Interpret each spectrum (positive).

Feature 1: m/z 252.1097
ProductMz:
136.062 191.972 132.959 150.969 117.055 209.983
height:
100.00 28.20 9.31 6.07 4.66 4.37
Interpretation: Ion C10H14N5O3+, likely [M+H]+ of C10H13N5O3; structure open. Observed at 2.2 min.
Peak assignments: 117.055 = C5H9O3+ loss of C5H5N5; 136.062 = C5H6N5+ loss of C5H8O3
Possible structures for C10H13N5O3 [M+H]+ (probability): cordycepin, Nc1ncnc2c1ncn2C1OC(CO)CC1O (0.35); Oxetanocin A, Nc1ncnc2c1ncn2C1OC(CO)C1CO (0.05); Deoxyadenosine, Nc1ncnc2c1ncn2C1CC(O)C(CO)O1 (0.04); something else (0.56)

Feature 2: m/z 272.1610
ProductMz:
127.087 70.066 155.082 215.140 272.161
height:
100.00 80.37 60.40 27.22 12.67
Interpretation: [M+H]+ of C12H21N3O4; a weak lead is Gly-Pro-Val, CC(C)C(NC(=O)C1CCCN1C(=O)CN)C(=O)O or something close to it. Class: Polypeptides. Observed at 2.3 min.
Peak assignments: 70.066 = C4H8N+; 127.087 = C6H11N2O+ loss of C6H11NO3; 155.082 = C7H11N2O2+ loss of C5H11NO2; 215.140 = C10H19N2O3+ loss of C2H3NO; 272.161 = C12H22N3O4+ precursor
Possible structures for C12H21N3O4 [M+H]+ (probability): Gly-Pro-Val, CC(C)C(NC(=O)C1CCCN1C(=O)CN)C(=O)O (0.68); something else (0.32)

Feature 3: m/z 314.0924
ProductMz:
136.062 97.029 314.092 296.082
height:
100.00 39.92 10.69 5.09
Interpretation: Likely 5'-Deoxy-5'-(methylsulfinyl)adenosine, C[S+]([O-])CC1OC(n2cnc3c(N)ncnc32)C(O)C1O (C11H15N5O4S, [M+H]+). Class: 5'-deoxyribonucleosides. Observed at 2.4 min.
Peak assignments: 97.029 = C5H5O2+; 136.062 = C5H6N5+ protonated adenine; 296.082 = C11H14N5O3S+ loss of H2O; 314.092 = C11H16N5O4S+ precursor
Possible structures for C11H15N5O4S [M+H]+ (probability): 5'-Deoxy-5'-(methylsulfinyl)adenosine, C[S+]([O-])CC1OC(n2cnc3c(N)ncnc32)C(O)C1O (0.72); something else (0.28)

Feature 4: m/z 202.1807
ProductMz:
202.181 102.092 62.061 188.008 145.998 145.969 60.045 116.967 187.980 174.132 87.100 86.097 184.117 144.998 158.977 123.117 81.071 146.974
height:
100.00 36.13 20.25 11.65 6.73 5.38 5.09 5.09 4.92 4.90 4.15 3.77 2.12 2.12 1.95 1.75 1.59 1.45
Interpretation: [M+H]+ of C11H23NO2; a weak lead is 4-Hydroxy-1-(2-hydroxyethyl)-2,2,6,6-tetramethylpiperidine, CC1(C)CC(O)CC(C)(C)N1CCO or something close to it. Observed at 2.4 min.
Peak assignments: 60.045 = C2H6NO+ loss of C9H18O; 62.061 = C2H8NO+ loss of C9H16O; 81.071 = C6H9+ loss of C5H15NO2; 86.097 = C5H12N+ loss of C6H12O2; 102.092 = C5H12NO+ loss of C6H12O; 123.117 = C9H15+ loss of C2H9NO2; 202.181 = C11H24NO2+ precursor
Possible structures for C11H23NO2 [M+H]+ (probability): 4-Hydroxy-1-(2-hydroxyethyl)-2,2,6,6-tetramethylpiperidine, CC1(C)CC(O)CC(C)(C)N1CCO (0.48); 1-(2-hydroxyethyl)-2,2,5,5-tetramethylpiperidin-4-ol, CC1(C)CN(CCO)C(C)(C)CC1O (0.10); 1-hydroxy-2,2,6-trimethyl-6-propylpiperidin-4-ol, CCCC1(C)CC(O)CC(C)(C)N1O (0.06); 1-(2-hydroxyethyl)-2,2,5,6-tetramethylpiperidin-4-ol, CC1C(O)CC(C)(C)N(CCO)C1C (0.04); something else (0.32)

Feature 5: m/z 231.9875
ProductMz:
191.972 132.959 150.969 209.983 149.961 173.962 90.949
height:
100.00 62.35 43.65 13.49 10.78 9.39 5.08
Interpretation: Reads as inorganic or metal-containing ion. Observed at 2.5 min.

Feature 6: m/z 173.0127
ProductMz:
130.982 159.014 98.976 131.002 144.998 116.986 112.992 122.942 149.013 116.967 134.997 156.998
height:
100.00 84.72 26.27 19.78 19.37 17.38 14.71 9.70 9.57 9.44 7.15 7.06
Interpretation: Neutral losses: C2H2O to 131.002, C2H4O2 to 112.992. Observed at 2.8 min.

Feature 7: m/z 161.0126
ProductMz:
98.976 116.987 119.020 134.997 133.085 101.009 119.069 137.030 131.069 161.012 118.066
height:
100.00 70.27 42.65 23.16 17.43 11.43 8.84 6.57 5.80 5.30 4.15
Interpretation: Reads as magnesium adduct ion (MgC4H9O3S+). Observed at 3.0 min.

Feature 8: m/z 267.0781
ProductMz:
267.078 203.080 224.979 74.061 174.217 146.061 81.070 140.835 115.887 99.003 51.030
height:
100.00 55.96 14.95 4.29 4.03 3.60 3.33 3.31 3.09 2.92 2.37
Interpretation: Best ion formula, uncertain: C10H16N2NaO3S+. Observed at 3.1 min.
Peak assignments: 74.061 = C3H8NO+ loss of C7H8NNaO2S; 81.070 = C6H9+ loss of C4H7N2NaO3S; 146.061 = C9H8NO+ loss of CH8NNaO2S; 203.080 = C9H12N2NaO2+ loss of CH4OS; 267.078 = C10H16N2NaO3S+ precursor

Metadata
Sample origin: Pseudomonas putida
Mass spectrometer: Q Exactive
Preparation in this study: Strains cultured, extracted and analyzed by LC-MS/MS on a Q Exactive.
Strain: 16YSM-E48
Dataset: Tiny Earth JGI strains Batch 1
